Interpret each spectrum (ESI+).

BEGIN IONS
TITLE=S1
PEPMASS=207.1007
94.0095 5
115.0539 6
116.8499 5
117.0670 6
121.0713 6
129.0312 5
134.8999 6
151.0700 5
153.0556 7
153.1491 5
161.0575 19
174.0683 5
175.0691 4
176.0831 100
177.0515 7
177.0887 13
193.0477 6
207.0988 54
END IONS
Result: Mass differences fit C2H6O to 161.0575. Low-mass fragments fit 115.0539 C9H7+. Retention 5.0 min.

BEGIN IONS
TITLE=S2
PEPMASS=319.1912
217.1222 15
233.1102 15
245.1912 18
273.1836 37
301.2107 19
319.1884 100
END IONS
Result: Best ion formula, uncertain: C19H27O4+. Estimated probability 0.75. Retention 5.1 min.
Possible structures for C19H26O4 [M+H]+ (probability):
  CC1CCC2C(C)CC3C4C(C)(C)OC(=O)C4(C)C(=O)C23C1=O 0.12
  something else 0.88
Fragment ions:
  217.1222 C14H17O2+
  273.1836 C18H25O2+
  319.1884 C19H27O4+ (precursor)

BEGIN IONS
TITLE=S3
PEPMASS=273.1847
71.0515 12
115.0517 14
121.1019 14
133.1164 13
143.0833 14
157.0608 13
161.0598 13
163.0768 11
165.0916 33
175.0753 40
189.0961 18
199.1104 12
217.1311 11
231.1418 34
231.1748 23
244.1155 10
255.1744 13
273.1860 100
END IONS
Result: Best ion formula, uncertain: C18H25O2+. Retention 5.1 min.

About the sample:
Organism or sample type: Rosmarinus officinalis
Instrument: Maxis II qTOF
This injection: setting: plant zone 3; material: leaf; method: Maxis II qTOF
Study: Rosmarinus officinalis - Rosemary plant - 3D molecular cartography
